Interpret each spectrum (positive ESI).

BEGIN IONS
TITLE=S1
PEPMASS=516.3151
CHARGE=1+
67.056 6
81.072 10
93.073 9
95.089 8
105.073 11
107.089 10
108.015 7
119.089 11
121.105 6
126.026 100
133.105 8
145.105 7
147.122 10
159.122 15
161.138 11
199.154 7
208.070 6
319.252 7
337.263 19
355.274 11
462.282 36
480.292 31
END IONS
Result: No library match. Formula: undetermined. Losses from the precursor: 2 H2O to 480.292, 3 H2O to 462.282. RT = 302 s

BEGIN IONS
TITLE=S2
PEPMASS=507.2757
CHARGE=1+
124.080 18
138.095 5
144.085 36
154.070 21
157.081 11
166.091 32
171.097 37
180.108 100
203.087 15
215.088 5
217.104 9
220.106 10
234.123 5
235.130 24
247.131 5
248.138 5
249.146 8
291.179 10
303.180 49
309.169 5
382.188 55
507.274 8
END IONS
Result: Ion formula probably C23H43N2O8S+. This scan alone may not settle the call. RT = 296 s

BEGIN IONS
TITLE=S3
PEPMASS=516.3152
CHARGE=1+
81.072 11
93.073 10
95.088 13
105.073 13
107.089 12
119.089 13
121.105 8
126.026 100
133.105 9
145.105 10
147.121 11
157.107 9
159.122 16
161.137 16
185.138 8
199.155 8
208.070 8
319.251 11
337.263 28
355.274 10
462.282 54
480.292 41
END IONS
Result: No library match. Formula: undetermined. Losses from the precursor: 2 H2O to 480.292, 3 H2O to 462.282. RT = 299 s

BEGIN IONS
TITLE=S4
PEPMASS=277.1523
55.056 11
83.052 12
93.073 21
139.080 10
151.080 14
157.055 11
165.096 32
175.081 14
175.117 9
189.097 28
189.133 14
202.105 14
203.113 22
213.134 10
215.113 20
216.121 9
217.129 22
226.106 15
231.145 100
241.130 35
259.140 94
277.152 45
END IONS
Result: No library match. Formula candidates: C10H21N4O5+ 0.31. Losses from the precursor: H2O to 259.140, 2 H2O to 241.130. RT = 334 s

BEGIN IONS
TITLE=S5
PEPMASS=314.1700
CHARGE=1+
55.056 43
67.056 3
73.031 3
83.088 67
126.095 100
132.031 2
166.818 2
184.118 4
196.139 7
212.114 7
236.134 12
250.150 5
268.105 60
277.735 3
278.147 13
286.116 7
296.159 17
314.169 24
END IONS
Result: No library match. Formula: undetermined. Losses from the precursor: H2O to 296.159, 2 H2O to 278.147. RT = 284 s

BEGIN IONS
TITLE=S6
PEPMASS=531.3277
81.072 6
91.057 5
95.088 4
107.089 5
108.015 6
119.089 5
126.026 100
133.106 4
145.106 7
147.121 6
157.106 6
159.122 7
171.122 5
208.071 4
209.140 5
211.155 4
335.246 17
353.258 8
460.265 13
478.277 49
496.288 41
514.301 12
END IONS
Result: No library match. Formula: undetermined. Losses from the precursor: NH3 to 514.301, H2O + NH3 to 496.288. RT = 307 s

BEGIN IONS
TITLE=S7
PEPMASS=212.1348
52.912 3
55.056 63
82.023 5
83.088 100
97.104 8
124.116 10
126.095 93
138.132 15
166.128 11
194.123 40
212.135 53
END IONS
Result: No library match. Formula: undetermined. Losses from the precursor: H2O to 194.123, CH2O2 to 166.128. RT = 297 s

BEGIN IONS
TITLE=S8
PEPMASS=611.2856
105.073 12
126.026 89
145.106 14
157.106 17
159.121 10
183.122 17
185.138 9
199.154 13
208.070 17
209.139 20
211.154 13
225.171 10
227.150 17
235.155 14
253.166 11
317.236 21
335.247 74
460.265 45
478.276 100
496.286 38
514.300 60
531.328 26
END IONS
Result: Ion formula probably C33H40N4NaO6+. Another ion of the same compound would help confirm this. RT = 301 s

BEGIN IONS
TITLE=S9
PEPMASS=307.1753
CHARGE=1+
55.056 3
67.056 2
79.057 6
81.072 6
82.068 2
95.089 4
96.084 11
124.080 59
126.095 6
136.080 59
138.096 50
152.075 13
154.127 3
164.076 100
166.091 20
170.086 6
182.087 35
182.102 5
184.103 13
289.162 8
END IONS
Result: Ion formula probably C14H27O7+. Another ion of the same compound would help confirm this. Much of the strong signal is not assigned to this ion. RT = 271 s

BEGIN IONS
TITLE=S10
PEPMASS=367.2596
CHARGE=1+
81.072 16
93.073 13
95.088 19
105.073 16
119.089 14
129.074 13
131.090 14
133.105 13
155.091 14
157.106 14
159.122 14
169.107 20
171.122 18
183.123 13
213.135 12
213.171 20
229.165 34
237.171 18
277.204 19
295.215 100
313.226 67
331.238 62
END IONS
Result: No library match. Formula candidates: C20H35N2O4+ 0.16. Losses from the precursor: 2 H2O to 331.238. RT = 271 s

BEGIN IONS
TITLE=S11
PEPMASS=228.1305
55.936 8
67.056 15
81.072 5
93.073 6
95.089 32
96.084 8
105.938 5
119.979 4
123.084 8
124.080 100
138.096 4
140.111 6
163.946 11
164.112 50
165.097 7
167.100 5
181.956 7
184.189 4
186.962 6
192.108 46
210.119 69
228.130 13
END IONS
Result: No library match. Formula: undetermined. Losses from the precursor: H2O to 210.119, 2 H2O to 192.108. RT = 279 s

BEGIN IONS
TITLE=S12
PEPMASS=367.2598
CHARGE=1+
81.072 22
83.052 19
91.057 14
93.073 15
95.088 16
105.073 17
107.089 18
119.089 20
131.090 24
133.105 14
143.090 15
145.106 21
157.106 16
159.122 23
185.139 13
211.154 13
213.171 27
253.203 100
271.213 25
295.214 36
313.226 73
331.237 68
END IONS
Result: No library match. Formula candidates: C20H35N2O4+ 0.62. The first would be C20H34N2O4 as [M+H]+. If C20H35N2O4+: fragment formulas: 331.237 C20H31N2O2+, 313.226 C20H29N2O+. Losses from the precursor: 2 H2O to 331.237. RT = 280 s

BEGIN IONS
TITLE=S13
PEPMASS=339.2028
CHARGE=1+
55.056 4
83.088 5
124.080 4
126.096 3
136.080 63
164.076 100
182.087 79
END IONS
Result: Ion formula probably C16H27N4O4+. Another ion of the same compound would help confirm this. Much of the strong signal is not assigned to this ion. RT = 286 s

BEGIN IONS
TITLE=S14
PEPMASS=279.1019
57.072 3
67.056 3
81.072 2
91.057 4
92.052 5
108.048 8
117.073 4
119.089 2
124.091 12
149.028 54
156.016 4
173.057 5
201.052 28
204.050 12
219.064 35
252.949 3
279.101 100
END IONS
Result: Ion formula probably C10H19N2O5S+. This spectrum alone may not be enough to confirm it. RT = 317 s

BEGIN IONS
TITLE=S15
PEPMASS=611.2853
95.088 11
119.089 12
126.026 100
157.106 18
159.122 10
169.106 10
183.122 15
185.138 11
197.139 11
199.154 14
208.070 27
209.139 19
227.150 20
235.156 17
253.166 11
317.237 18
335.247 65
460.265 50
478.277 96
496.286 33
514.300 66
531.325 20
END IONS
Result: Ion formula probably C33H40N4NaO6+. Another ion of the same compound would help confirm this. RT = 297 s

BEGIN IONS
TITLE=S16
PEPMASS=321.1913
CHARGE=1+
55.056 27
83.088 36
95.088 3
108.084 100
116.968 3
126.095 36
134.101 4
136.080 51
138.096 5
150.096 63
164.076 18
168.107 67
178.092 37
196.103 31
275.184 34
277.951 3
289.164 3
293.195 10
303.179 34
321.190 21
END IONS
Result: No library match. Formula: undetermined. Losses from the precursor: H2O to 303.179, CO to 293.195, CH2O2 to 275.184. RT = 301 s

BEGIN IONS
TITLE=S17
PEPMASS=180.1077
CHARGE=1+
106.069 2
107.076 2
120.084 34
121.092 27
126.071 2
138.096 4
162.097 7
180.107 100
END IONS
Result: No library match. Formula: undetermined. Losses from the precursor: H2O to 162.097, C2H2O to 138.096. RT = 319 s

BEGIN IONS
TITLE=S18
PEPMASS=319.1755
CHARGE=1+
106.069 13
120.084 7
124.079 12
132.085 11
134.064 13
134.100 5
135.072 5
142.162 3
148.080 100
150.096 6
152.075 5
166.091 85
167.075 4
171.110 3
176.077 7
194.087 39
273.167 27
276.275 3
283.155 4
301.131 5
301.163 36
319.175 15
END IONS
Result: Ion formula probably C15H27O7+. Another ion of the same compound would help confirm this. Much of the strong signal is not assigned to this ion. RT = 270 s

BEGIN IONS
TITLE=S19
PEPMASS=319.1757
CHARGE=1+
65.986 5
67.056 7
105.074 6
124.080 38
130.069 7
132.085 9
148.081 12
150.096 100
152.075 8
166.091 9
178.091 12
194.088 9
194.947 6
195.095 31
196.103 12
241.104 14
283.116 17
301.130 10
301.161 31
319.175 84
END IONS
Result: Ion formula probably C15H27O7+. Another ion of the same compound would help confirm this. Much of the strong signal is not assigned to this ion. RT = 264 s

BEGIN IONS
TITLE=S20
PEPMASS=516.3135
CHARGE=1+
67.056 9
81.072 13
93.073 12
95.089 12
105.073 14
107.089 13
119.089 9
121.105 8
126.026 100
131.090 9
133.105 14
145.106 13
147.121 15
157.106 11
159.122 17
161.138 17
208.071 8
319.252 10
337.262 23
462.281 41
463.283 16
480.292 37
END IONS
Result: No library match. Formula: undetermined. Losses from the precursor: 2 H2O to 480.292, 3 H2O to 462.281. RT = 310 s

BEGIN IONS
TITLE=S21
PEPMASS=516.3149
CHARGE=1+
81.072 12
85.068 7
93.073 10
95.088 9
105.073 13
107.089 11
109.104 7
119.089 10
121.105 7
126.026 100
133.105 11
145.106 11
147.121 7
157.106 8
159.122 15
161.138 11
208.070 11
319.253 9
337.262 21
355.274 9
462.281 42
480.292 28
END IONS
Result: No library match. Formula: undetermined. Losses from the precursor: 2 H2O to 480.292, 3 H2O to 462.281. RT = 307 s

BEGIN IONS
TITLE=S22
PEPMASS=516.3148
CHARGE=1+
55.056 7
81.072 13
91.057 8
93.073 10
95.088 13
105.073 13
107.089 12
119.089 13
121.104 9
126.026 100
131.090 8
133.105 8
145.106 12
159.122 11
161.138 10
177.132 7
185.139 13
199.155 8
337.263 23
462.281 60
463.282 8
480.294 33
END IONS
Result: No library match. Formula: undetermined. Losses from the precursor: 2 H2O to 480.294, 3 H2O to 462.281. RT = 321 s

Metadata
Species: Mus musculus
Instrument: Q Exactive
Study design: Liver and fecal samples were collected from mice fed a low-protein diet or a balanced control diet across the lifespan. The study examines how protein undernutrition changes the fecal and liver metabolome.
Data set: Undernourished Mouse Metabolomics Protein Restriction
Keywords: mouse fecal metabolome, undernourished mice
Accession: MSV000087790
